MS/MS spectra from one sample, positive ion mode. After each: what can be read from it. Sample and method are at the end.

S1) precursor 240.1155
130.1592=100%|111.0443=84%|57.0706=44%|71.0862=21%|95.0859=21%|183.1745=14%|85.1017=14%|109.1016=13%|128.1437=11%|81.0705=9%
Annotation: Best ion formula, uncertain: C13H19ClNO+. This scan alone may not settle the call. Observed at 308 s.

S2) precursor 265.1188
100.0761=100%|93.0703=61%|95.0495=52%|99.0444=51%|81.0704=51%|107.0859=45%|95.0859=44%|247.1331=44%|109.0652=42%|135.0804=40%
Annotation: [M+H]+ of C13H16N2O4, probably Phenylacetylglutamine, NC(=O)CCC(NC(=O)Cc1ccccc1)C(=O)O. Likely class: Carboxylic acids and derivatives. This scan alone may not settle the call. Observed at 308 s.
Fragment ions: 81.0704 = C6H9+; 93.0703 = C7H9+; 95.0495 = C6H7O+; 95.0859 = C7H11+; 99.0444 = C5H7O2+; 100.0761 = C5H10NO+; 107.0859 = C8H11+; 109.0652 = C7H9O+; 135.0804 = C9H11O+
Candidates for C13H16N2O4 [M+H]+, with the chance of each: 75% Phenylacetylglutamine, NC(=O)CCC(NC(=O)Cc1ccccc1)C(=O)O; 25% not listed

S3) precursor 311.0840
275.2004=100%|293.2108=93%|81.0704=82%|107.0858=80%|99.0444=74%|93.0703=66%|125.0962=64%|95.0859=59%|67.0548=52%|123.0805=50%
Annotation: Small ions: 107.0858 C8H11+, 95.0859 C7H11+, 93.0703 C7H9+, 81.0704 C6H9+, 67.0548 C5H7+. Formula: undetermined. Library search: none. Observed at 307 s.

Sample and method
Source given for the study: chemicals
MS platform: Q Exactive Plus
Dose: 0.05 uM
Setting: Metal surface
Material: hydroxybupropion
Time: 2880 min
Title: Swabbing Project Massive Documents data
Repository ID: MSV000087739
